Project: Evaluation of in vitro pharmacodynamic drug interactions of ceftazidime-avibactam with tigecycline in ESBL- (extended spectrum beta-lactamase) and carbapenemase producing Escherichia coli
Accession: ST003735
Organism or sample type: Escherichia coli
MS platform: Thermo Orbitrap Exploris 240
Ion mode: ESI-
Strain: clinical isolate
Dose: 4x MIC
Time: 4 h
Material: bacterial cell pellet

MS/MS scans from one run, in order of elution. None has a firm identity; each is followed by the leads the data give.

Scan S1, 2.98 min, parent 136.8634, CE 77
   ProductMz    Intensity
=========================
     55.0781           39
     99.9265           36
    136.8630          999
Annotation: Likely inorganic or metal-containing ion. A better scan would help confirm this.

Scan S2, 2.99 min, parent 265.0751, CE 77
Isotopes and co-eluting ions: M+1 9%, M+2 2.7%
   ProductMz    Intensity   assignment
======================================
     53.9025           78
     59.0139          999    C2H3O2-
     85.0302           79 C4H5O2- loss of C6H12O4S
     96.9606          279 HO4S- loss of C10H16O2
    259.7279           70
    259.7646           84
Annotation: C10H17O6S-; most likely C10H18O6S as [M-H]-. No structure assigned. A better scan would help confirm this.

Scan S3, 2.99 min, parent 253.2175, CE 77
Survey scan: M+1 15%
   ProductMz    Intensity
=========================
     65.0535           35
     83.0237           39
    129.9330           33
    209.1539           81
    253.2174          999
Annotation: The ion is C16H29O2-. A better scan would help confirm this.

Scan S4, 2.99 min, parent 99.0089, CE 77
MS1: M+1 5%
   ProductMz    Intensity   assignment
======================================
     55.0188          966 C3H3O- loss of CO2
     80.9337          191
     99.0086          999 C4H3O3- (precursor)
Annotation: C4H3O3-; most likely C4H4O3 as [M-H]-. No structure assigned. A better scan would help confirm this.
Candidates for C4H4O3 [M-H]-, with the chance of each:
  Succinic anhydride, O=C1CCC(=O)O1: 31%
  none of these: 69%

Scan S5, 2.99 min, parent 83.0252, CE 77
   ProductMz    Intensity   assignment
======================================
     41.0146          392
     49.0499           82
     68.0018          106    C2N2O-•
     83.0251          999 C3H3N2O- (precursor)
Annotation: C3H3N2O-; most likely C3H4N2O as [M-H]-. No structure assigned.
Candidates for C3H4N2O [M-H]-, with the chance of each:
  1,3-Dihydroimidazol-2-one, O=c1[nH]cc[nH]1: 28%
  Cyanoacetamide, N#CCC(N)=O: 5%
  methyl cyanomethanimidate, COC(=N)C#N: 3%
  none of these: 64%

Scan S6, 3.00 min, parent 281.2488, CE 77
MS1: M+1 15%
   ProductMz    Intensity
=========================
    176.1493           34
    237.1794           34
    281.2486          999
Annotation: The ion is C18H33O2-. A better scan would help confirm this.

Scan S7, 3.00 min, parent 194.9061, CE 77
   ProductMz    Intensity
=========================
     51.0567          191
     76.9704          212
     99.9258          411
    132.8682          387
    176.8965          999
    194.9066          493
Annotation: Likely inorganic or metal-containing ion.

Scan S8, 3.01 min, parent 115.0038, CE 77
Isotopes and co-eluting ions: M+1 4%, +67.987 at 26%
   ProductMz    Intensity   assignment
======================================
     51.9829          189
     71.0141          999 C3H3O2- loss of CO2
Annotation: C4H3O4-; most likely C4H4O4 as [M-H]-. No structure assigned. A better scan would help confirm this.
Candidates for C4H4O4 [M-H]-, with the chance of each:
  Fumaric acid, O=C(O)C=CC(=O)O: 43%
  2-methyl-3-oxooxirane-2-carboxylic acid, CC1(C(=O)O)OC1=O: 5%
  3-hydroxy-4-oxobut-2-enoic acid, O=CC(O)=CC(=O)O: 5%
  none of these: 47%

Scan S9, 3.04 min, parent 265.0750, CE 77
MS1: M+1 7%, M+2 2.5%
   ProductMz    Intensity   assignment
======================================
     54.0677           71
     59.0139          999    C2H3O2-
     81.8982           73
     96.9601          278 HO4S- loss of C10H16O2
    140.9779          122
Annotation: C10H17O6S-; most likely C10H18O6S as [M-H]-. No structure assigned. A better scan would help confirm this.

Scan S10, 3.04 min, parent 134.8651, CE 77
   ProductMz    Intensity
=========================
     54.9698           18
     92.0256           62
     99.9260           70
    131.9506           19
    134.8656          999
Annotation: Likely inorganic or metal-containing ion. The spectrum may be mixed.

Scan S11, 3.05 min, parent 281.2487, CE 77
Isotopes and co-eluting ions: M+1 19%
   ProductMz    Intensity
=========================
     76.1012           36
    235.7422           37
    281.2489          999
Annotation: The ion is C18H33O2-. A better scan would help confirm this.

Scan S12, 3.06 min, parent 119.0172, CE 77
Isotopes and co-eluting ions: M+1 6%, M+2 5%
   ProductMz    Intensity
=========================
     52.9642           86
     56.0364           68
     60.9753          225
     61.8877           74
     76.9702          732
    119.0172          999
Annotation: Likely inorganic or metal-containing ion.

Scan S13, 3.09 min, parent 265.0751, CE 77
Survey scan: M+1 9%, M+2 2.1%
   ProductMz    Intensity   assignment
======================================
     59.0139          999    C2H3O2-
     96.9603          169 HO4S- loss of C10H16O2
    221.7416           89
    253.0053           90
Annotation: Best ion formula, uncertain: C10H17O6S-.

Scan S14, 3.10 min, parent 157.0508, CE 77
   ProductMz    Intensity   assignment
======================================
     47.8982          136
     59.0139          999 C2H3O2- loss of C5H6O2
     85.8853          120
    113.0612          460 C6H9O2- loss of CO2
    147.9553          112
    157.0529          198
Annotation: C7H9O4-; most likely C7H10O4 as [M-H]-. No structure assigned. The spectrum may be mixed.
Candidates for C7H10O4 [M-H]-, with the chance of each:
  hept-2-enedioic acid, O=C(O)C=CCCCC(=O)O: 27%
  2-methylidenehexanedioic acid, C=C(CCCC(=O)O)C(=O)O: 4%
  2-methylhex-2-enedioic acid, CC(=CCCC(=O)O)C(=O)O (in silico): 3%
  none of these: 66%

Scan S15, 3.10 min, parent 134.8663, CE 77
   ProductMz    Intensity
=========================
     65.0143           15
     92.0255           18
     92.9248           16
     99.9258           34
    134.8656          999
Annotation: Likely inorganic or metal-containing ion. A better scan would help confirm this.
